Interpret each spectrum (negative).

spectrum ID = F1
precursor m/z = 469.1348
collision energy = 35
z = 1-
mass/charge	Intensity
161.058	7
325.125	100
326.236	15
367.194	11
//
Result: Ion formula probably C21H25O12-. A better scan would help confirm this. Much of the strong signal is not assigned to this ion. Observed at 2576 s.

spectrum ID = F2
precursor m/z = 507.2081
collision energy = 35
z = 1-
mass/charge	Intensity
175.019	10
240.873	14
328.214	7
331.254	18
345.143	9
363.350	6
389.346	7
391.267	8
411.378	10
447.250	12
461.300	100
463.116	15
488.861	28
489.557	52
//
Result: Ion formula probably C22H35O13-. A better scan would help confirm this. Much of the strong signal is not assigned to this ion. Observed at 2577 s.

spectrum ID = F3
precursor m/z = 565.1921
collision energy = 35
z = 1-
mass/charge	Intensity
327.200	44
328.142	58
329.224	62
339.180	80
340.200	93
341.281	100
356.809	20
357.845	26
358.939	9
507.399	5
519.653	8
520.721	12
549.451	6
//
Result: Composition C27H33O13-; not identified further. A better scan would help confirm this. Much of the strong signal is not assigned to this ion. Observed at 2577 s.

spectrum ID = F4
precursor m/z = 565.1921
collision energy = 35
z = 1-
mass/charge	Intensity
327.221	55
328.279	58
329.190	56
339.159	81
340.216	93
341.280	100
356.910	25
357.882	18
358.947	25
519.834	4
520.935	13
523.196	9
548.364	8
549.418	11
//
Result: Composition C27H33O13-; not identified further. A better scan would help confirm this. Much of the strong signal is not assigned to this ion. Observed at 2580 s.

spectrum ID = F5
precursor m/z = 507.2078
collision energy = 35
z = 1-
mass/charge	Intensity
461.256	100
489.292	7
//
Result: Ion formula probably C22H35O13-. A better scan would help confirm this. Much of the strong signal is not assigned to this ion. Observed at 2580 s.

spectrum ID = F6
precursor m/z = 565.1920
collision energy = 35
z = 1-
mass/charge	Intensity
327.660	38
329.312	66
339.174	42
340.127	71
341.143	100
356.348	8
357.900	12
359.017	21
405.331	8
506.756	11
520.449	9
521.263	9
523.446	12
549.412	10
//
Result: Composition C27H33O13-; not identified further. A better scan would help confirm this. Much of the strong signal is not assigned to this ion. Observed at 2581 s.

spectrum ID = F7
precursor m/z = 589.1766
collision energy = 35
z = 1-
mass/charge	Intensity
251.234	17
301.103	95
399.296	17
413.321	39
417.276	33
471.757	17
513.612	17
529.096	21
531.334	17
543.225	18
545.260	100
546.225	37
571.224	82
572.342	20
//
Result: Ion formula probably C25H33O16-. Much of the strong signal is not assigned to this ion. Observed at 2582 s.

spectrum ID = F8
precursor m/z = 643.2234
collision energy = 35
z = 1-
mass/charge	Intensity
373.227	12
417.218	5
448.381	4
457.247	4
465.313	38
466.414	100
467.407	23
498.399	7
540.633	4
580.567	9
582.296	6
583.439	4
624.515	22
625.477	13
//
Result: Ion formula probably C29H39O16-. Much of the strong signal is not assigned to this ion. Observed at 2584 s.

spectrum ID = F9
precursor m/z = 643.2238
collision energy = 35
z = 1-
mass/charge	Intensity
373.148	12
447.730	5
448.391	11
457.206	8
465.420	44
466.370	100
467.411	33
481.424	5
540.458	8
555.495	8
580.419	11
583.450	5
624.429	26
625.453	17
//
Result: Ion formula probably C29H39O16-. Much of the strong signal is not assigned to this ion. Observed at 2585 s.

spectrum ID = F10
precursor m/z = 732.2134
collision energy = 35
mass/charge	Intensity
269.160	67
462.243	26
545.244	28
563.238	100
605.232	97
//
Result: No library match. Formula candidates: C38H40NO10P2- 0.30. Observed at 2586 s.

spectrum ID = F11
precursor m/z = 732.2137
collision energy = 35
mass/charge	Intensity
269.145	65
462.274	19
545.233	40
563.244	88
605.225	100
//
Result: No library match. Formula candidates: C26H44N3O17P2- 0.59. If right, neutral C26H45N3O17P2, [M-H]-. If C26H44N3O17P2-: fragments: 462.274 C21H41N3O6P-, 269.145 C11H27O3P2-. Observed at 2588 s.

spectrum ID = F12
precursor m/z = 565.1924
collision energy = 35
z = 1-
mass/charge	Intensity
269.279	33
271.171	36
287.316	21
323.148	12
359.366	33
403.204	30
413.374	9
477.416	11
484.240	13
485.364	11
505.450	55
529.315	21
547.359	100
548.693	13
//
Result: Ion formula probably C27H33O13-. Much of the strong signal is not assigned to this ion. Observed at 2590 s.

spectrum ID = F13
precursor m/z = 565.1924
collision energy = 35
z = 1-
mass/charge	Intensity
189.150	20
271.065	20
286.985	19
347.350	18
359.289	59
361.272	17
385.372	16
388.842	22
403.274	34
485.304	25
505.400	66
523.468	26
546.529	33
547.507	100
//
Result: Ion formula probably C27H33O13-. Much of the strong signal is not assigned to this ion. Observed at 2594 s.

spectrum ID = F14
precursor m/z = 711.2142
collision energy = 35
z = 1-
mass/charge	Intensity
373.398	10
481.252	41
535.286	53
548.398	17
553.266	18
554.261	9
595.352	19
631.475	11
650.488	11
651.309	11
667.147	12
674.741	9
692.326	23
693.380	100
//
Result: Ion formula probably C32H39O18-. A better scan would help confirm this. Much of the strong signal is not assigned to this ion. Observed at 2600 s.

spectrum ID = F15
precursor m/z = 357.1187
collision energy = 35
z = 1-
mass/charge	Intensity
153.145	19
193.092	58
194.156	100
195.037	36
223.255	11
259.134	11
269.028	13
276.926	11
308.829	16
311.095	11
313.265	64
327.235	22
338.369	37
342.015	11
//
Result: Ion formula probably C16H21O9-. Much of the strong signal is not assigned to this ion. Observed at 2601 s.

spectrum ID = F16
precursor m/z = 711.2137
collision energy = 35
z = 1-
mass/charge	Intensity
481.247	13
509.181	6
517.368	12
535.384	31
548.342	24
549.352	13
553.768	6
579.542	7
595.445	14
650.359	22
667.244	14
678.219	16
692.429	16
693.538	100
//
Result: Ion formula probably C32H39O18-. Much of the strong signal is not assigned to this ion. Observed at 2602 s.

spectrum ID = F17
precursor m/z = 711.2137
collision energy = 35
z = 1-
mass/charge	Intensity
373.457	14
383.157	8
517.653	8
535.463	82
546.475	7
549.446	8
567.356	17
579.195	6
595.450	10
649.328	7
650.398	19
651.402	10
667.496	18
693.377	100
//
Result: Ion formula probably C32H39O18-. Much of the strong signal is not assigned to this ion. Observed at 2604 s.

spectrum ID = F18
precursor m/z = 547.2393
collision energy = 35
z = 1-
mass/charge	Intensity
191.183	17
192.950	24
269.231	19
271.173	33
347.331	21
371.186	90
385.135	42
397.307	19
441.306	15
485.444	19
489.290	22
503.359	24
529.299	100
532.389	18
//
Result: Composition C25H39O13-; not identified further. A better scan would help confirm this. Much of the strong signal is not assigned to this ion. Observed at 2606 s.

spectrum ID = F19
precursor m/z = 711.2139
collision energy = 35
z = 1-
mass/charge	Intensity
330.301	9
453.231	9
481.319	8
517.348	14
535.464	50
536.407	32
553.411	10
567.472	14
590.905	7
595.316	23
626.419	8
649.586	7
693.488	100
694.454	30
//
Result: Ion formula probably C32H39O18-. Much of the strong signal is not assigned to this ion. Observed at 2607 s.

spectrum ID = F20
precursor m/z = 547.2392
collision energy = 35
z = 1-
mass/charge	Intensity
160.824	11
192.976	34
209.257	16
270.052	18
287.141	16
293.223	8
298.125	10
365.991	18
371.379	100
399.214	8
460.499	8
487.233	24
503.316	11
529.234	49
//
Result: Composition C25H39O13-; not identified further. A better scan would help confirm this. Much of the strong signal is not assigned to this ion. Observed at 2608 s.

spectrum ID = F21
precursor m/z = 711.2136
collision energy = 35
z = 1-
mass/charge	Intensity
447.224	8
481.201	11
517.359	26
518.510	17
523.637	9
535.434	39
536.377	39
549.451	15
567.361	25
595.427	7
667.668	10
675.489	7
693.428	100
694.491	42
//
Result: Ion formula probably C32H39O18-. Much of the strong signal is not assigned to this ion. Observed at 2609 s.

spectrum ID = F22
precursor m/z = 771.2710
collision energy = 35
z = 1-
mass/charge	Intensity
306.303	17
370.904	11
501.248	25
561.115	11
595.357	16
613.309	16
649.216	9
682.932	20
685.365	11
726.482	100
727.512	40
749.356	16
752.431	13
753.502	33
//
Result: Ion formula probably C35H47O19-. Much of the strong signal is not assigned to this ion. Observed at 2609 s.

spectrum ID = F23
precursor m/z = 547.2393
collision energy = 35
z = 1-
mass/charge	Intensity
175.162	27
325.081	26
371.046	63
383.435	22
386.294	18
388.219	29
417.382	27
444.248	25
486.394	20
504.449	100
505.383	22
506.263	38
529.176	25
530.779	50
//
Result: Composition C25H39O13-; not identified further. A better scan would help confirm this. Much of the strong signal is not assigned to this ion. Observed at 2614 s.

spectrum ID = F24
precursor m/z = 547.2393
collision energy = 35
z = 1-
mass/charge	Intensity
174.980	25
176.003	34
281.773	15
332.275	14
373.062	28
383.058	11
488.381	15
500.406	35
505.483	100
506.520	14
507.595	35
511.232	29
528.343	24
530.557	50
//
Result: Composition C25H39O13-; not identified further. A better scan would help confirm this. Much of the strong signal is not assigned to this ion. Observed at 2616 s.

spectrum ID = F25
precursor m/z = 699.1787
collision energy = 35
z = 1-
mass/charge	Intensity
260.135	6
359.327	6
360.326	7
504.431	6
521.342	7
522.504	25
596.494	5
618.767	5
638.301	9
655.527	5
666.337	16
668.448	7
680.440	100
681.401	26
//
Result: Ion formula probably C30H35O19-. Much of the strong signal is not assigned to this ion. Observed at 2623 s.

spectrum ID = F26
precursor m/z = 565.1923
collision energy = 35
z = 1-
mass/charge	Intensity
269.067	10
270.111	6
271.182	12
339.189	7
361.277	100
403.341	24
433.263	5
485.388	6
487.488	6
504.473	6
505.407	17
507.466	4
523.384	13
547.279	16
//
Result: Ion formula probably C27H33O13-. Much of the strong signal is not assigned to this ion. Observed at 2625 s.

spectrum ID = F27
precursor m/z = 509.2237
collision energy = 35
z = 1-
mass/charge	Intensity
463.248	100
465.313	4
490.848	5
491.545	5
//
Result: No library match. Formula candidates: C30H32F3N2S- 0.50. Observed at 2632 s.

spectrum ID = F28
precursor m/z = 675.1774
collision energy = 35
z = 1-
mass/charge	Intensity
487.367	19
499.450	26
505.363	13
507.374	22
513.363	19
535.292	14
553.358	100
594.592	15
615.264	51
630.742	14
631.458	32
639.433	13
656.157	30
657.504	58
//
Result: Ion formula probably C28H35O19-. Much of the strong signal is not assigned to this ion. Observed at 2637 s.

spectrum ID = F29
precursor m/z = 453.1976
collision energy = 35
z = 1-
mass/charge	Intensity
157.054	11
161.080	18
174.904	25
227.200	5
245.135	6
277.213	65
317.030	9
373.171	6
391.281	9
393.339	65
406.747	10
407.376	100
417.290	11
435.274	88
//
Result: Ion formula probably C19H33O12-. Much of the strong signal is not assigned to this ion. Observed at 2645 s.

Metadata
Listed for the study as a whole: Petroselinum crispum, blank sample
Mass spectrometer: LTQ-FT (Thermo Fisher Scientific)
Run details: treatment: cultivation shelf grown; tissue: shoot; cultivar: Paramount
Dataset: LC-MS analysis of parsley
